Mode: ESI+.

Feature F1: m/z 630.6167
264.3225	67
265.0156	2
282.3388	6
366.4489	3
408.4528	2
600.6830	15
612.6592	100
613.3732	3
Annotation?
Ion formula probably C42H80NO2+. Another ion of the same compound would help confirm this. Some main peaks are unassigned, so the spectrum may be mixed. It comes off at 24.5 min.

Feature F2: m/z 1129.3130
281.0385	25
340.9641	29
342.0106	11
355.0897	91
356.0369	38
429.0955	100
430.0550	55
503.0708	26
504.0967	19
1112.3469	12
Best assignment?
Likely siloxane background ion. A better scan would help confirm this. (p = 0.93). It comes off at 25.5 min.

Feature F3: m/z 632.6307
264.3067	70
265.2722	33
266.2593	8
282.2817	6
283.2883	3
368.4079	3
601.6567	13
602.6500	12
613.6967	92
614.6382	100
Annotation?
Likely inorganic or metal-containing ion. (p = 0.80). It comes off at 24.5 min.

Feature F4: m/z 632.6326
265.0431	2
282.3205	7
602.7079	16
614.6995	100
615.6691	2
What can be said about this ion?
Ion formula probably C42H82NO2+. A better scan would help confirm this. Some main peaks are unassigned, so the spectrum may be mixed. It comes off at 25.3 min.

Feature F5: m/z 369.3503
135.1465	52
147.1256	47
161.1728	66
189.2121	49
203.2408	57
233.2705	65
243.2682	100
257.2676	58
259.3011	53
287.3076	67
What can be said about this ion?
The ion is C27H45+. A better scan would help confirm this. Some main peaks are unassigned, so the spectrum may be mixed. It comes off at 25.4 min.

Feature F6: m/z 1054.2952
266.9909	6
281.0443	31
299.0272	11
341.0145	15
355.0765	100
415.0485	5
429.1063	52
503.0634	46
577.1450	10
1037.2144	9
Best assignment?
Likely siloxane background ion. A better scan would help confirm this. (p = 0.93). It comes off at 25.3 min.

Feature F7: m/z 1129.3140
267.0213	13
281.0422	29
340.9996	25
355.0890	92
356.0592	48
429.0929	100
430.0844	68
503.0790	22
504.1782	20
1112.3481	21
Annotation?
Likely siloxane background ion. A better scan would help confirm this. (p = 0.93). It comes off at 25.6 min.

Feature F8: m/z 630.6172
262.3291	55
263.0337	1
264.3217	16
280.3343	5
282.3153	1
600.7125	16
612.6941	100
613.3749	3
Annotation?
Ion formula probably C42H80NO2+. A better scan would help confirm this. Some main peaks are unassigned, so the spectrum may be mixed. It comes off at 24.6 min.

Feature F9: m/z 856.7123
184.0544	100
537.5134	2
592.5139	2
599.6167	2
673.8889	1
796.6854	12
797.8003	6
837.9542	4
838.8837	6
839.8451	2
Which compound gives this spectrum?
Ion formula probably C50H99NO7P+. A better scan would help confirm this. Some main peaks are unassigned, so the spectrum may be mixed. It comes off at 24.8 min.

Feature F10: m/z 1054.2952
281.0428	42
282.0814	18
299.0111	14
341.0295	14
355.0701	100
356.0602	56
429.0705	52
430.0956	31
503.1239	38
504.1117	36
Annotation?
Likely siloxane background ion. A better scan would help confirm this. (p = 0.93). It comes off at 25.3 min.

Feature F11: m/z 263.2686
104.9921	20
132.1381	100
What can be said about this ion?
Ion formula probably C14H35N2O2+. (p = 0.74). It comes off at 24.6 min.

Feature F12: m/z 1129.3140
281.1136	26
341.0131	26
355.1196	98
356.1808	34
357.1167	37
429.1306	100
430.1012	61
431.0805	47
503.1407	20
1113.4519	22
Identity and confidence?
Likely siloxane background ion. A better scan would help confirm this. (p = 0.93). It comes off at 25.6 min.

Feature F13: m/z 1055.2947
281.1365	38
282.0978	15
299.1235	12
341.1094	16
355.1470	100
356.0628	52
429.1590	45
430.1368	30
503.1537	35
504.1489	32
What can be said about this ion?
Likely siloxane background ion. A better scan would help confirm this. (p = 0.93). It comes off at 25.1 min.

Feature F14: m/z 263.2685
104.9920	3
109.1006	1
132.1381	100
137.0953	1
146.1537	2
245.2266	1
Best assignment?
Ion formula probably C14H35N2O2+. (p = 0.74). It comes off at 24.9 min.

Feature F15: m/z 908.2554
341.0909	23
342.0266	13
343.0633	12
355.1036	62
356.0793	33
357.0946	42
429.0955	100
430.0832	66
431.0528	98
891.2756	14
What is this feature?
Likely siloxane background ion. A better scan would help confirm this. (p = 0.93). It comes off at 24.3 min.

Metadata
Mass spectrometer: LTQ Velos ETD
Sample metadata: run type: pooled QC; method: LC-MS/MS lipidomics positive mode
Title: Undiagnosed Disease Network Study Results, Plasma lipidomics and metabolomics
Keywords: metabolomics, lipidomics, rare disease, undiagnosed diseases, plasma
